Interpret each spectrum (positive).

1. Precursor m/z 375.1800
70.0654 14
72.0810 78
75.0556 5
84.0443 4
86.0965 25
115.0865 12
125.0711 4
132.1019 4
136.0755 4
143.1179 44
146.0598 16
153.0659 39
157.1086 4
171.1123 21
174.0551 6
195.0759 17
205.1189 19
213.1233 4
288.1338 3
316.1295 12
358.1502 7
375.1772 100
Small ions: 153.0659 C7H9N2O2+, 143.1179 C7H15N2O+, 136.0755 C8H10NO+, 125.0711 C6H9N2O+, 115.0865 C5H11N2O+, 86.0965 C5H12N+, 75.0556 C2H7N2O+, 72.0810 C4H10N+, 70.0654 C4H8N+. It comes off at 70 s.

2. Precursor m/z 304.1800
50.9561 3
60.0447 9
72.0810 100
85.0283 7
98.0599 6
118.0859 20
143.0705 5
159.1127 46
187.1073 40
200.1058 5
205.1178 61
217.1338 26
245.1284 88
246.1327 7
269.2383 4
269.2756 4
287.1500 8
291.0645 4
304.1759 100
Small ions: 159.1127 C7H15N2O2+, 118.0859 C5H12NO2+, 98.0599 C5H8NO+, 85.0283 C4H5O2+, 72.0810 C4H10N+, 60.0447 C2H6NO+. It comes off at 71 s.

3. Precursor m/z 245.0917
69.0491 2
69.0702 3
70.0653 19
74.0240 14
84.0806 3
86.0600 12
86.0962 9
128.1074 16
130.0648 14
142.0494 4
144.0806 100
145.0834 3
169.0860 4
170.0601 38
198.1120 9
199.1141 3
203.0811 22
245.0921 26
Tentative composition C13H13N2O3+. The call may need more than this one scan. (p = 0.62). It comes off at 72 s.
Assigned peaks: 245.0921: C13H13N2O3+ precursor; 203.0811: C11H11N2O2+; 170.0601: C11H8NO+; 144.0806: C10H10N+; 142.0494: C6H8NO3+; 130.0648: C9H8N+; 86.0600: C4H8NO+; 74.0240: C2H4NO2+; 70.0653: C4H8N+

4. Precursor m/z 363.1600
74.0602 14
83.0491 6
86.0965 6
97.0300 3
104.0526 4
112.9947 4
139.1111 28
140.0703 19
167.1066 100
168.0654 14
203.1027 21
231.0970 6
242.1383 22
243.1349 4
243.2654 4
Small ions: 168.0654 C8H10NO3+, 140.0703 C7H10NO2+, 86.0965 C5H12N+, 83.0491 C5H7O+, 74.0602 C3H8NO+. It comes off at 73 s.

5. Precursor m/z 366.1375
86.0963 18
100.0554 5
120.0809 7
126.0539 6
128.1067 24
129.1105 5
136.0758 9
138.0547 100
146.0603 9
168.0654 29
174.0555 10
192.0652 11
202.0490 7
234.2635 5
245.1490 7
Small ions: 168.0654 C8H10NO3+, 138.0547 C7H8NO2+, 136.0758 C8H10NO+, 128.1067 C7H14NO+, 120.0809 C8H10N+, 86.0963 C5H12N+. It comes off at 74 s.

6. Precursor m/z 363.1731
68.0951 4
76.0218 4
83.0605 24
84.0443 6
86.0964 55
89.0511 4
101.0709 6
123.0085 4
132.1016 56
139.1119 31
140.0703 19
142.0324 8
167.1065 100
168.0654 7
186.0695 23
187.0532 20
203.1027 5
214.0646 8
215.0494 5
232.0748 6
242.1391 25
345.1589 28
Candidate ion formulas, none certain: C19H27N2O3S+, score 0.77. Top candidate: [M+H]+ of C19H26N2O3S. If C19H27N2O3S+: assigned ions: 168.0654 C8H10NO3+, 167.1065 C10H15O2+, 142.0324 C6H8NOS+, 140.0703 C7H10NO2+, 139.1119 C9H15O+, 132.1016 C6H14NO2+, 101.0709 C4H9N2O+, 86.0964 C5H12N+, 84.0443 C4H6NO+, 83.0605 C4H7N2+, 76.0218 C2H6NS+. It comes off at 79 s.

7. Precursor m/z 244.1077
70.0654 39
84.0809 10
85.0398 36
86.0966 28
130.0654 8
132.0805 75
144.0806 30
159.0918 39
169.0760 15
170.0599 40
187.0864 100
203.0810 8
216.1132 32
[M+H-H2O]+ of C13H15N3O3; a weak lead is Glycyl-tryptophan, NCC(=O)NC(Cc1c[nH]c2ccccc12)C(=O)O or something close to it. (p = 0.55). It comes off at 83 s.
Assigned peaks: 216.1132: C12H14N3O+; 203.0810: C11H11N2O2+; 187.0864: C11H11N2O+; 170.0599: C11H8NO+; 169.0760: C11H9N2+; 159.0918: C10H11N2+; 144.0806: C10H10N+; 132.0805: C9H10N+; 130.0654: C9H8N+; 85.0398: C3H5N2O+; 84.0809: C5H10N+; 70.0654: C4H8N+
Structure candidates for C13H15N3O3 [M+H-H2O]+, most likely first: Glycyl-tryptophan, NCC(=O)NC(Cc1c[nH]c2ccccc12)C(=O)O, p=0.55; not listed, p=0.45

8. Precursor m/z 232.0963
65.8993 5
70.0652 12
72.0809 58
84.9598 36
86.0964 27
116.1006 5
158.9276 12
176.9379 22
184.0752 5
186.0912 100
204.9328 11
Tentative composition C13H14NO3+. It comes off at 86 s.

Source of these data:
Source: Mus musculus
Mass spectrometer: Q Exactive
Run details: method: C18 reverse phase, positive mode, Q Exactive; extract: methanol-water (1:1); strain: C57BL/6N; sleep: sleep deprivation; time: necropsy; treatment: MV; latitude and longitude as deposited: 42.06 N, 87.67 W; material: stool
Study: ONR Primary - Stool
MassIVE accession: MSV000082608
